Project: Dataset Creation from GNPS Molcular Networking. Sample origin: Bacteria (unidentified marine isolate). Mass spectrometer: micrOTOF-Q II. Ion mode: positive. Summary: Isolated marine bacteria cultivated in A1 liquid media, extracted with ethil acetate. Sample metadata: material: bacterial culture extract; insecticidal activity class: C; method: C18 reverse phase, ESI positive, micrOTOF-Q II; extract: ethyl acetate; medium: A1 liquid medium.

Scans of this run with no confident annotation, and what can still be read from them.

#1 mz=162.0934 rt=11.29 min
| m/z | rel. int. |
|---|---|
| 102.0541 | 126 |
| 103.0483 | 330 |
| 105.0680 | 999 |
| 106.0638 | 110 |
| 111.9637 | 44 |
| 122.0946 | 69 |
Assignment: Not annotated.

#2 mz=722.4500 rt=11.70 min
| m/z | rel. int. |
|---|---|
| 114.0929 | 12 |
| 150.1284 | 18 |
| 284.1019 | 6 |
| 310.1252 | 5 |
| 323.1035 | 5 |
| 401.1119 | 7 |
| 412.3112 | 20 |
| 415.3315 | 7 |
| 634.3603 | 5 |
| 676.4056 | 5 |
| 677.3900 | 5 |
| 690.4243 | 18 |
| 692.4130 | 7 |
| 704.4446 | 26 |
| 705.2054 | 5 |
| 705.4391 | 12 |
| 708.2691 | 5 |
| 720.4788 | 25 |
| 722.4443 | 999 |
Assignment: Neutral losses: CH4O to 690.4243, C2H7N to 677.3900, C2H6O to 676.4056. Small ions: 150.1284 C10H16N+.

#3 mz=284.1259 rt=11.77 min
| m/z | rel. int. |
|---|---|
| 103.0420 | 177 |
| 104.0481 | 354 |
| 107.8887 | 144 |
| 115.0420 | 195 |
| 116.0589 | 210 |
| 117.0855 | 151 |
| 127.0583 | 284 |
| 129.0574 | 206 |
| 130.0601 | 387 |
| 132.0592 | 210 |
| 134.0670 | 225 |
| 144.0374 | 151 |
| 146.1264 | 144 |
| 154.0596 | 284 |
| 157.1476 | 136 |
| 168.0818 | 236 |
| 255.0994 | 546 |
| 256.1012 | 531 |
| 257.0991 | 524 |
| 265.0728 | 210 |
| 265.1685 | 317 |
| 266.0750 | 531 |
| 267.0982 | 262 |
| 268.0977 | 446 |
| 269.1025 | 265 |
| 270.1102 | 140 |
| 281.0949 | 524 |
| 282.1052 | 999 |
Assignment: Candidate ion formulas, none certain: C12H18N3O5+, score 0.31. Neutral losses: NH3 to 267.0982. Small ions: 146.1264 C6H16N3O+.

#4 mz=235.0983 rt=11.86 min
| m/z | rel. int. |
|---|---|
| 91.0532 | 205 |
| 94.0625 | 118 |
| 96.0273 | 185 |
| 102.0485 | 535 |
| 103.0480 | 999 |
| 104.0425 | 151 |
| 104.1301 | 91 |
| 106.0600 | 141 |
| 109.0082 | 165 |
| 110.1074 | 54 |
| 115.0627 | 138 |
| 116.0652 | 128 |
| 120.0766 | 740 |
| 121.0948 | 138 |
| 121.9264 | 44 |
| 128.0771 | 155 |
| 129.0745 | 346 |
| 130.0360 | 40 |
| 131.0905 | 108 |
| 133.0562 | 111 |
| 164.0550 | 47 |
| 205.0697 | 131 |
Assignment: Not annotated.

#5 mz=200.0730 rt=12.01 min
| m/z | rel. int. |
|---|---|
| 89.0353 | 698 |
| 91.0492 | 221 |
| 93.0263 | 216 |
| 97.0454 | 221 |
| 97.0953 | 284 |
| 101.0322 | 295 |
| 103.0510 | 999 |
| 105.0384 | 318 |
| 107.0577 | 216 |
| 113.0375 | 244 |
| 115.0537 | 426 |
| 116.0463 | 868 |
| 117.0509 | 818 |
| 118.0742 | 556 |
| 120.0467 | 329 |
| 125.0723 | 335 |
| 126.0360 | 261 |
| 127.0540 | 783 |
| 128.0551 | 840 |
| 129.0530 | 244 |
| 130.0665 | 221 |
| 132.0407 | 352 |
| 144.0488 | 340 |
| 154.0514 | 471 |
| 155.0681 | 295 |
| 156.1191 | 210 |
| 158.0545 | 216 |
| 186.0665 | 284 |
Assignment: Small ions: 101.0322 C3H5N2O2+.

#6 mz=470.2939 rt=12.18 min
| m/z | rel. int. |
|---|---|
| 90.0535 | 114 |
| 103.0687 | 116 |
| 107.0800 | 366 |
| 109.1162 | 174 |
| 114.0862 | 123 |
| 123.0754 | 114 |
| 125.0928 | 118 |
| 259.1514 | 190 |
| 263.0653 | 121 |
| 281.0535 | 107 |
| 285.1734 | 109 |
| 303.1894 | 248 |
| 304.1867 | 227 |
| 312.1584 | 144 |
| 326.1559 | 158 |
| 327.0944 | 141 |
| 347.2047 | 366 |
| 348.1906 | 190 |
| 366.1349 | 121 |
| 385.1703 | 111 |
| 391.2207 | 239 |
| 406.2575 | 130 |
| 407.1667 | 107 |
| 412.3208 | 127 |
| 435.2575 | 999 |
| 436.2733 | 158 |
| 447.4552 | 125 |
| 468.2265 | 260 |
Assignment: Neutral losses: H2O + NH3 to 435.2575. Small ions: 90.0535 C3H8NO2+.

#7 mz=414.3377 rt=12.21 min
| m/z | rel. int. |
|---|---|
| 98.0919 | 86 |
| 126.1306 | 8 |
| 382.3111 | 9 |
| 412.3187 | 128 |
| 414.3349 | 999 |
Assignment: Ion formula C27H44NO2+; adduct and structure open.

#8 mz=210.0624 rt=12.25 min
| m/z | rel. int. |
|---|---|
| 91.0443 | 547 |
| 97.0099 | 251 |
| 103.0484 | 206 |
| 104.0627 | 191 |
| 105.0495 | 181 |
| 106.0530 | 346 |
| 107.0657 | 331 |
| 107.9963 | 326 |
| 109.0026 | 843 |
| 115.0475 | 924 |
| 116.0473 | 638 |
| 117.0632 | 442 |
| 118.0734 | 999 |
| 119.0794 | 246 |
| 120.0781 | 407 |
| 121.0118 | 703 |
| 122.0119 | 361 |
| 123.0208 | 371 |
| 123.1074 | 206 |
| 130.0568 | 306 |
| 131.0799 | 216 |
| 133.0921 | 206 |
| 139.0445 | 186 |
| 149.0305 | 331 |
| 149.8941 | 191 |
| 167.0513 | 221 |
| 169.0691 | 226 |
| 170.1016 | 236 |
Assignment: Candidate ion formulas, none certain: C7H8N5O3+, score 0.10. Small ions: 103.0484 C3H7N2O2+.
